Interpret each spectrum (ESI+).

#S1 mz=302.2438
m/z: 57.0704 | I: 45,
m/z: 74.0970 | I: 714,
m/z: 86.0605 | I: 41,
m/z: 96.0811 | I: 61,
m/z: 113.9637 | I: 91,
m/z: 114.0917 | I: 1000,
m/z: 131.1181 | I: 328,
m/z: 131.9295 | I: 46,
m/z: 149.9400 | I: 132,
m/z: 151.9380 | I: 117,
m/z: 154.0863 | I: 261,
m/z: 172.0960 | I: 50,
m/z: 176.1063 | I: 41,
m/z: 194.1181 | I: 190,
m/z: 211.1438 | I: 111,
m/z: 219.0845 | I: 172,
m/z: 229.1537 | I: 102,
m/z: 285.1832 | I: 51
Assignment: Low-mass fragments fit 131.1181 C6H15N2O+, 114.0917 C6H12NO+, 96.0811 C6H10N+, 74.0970 C4H12N+. Formula candidates: C15H32N3O3+, score 0.34. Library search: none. Eluted at 2.1 min.

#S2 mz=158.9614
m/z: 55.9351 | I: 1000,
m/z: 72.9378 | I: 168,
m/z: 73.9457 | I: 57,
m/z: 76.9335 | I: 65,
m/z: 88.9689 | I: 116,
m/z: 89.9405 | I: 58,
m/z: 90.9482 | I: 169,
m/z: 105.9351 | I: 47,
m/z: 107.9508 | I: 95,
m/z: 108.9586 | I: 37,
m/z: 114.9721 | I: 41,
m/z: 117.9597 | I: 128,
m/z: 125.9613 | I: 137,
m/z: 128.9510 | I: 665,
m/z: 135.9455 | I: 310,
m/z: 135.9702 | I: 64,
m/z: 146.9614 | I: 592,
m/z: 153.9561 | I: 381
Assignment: Likely inorganic or metal-containing ion. (p = 0.80). Eluted at 2.1 min.

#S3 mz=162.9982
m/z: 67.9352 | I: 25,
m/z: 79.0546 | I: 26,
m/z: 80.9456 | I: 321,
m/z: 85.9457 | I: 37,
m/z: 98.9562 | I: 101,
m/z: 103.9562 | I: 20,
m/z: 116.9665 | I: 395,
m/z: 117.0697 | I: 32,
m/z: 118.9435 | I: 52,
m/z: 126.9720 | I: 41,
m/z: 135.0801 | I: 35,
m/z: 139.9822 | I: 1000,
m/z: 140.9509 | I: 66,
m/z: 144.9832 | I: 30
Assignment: Likely inorganic or metal-containing ion. (p = 0.80). Eluted at 2.1 min.

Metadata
Source given for the study: environmental samples
MS platform: Q Exactive
Study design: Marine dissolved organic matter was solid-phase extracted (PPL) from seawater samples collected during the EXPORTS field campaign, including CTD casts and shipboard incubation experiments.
Setting: shipboard incubation experiment
Method: LC-MS/MS positive mode, Q Exactive
Material: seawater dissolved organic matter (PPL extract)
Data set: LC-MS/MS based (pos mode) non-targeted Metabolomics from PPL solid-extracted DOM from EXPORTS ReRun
Keywords: dom, EXPORTS, Marine Metabolomics
Repository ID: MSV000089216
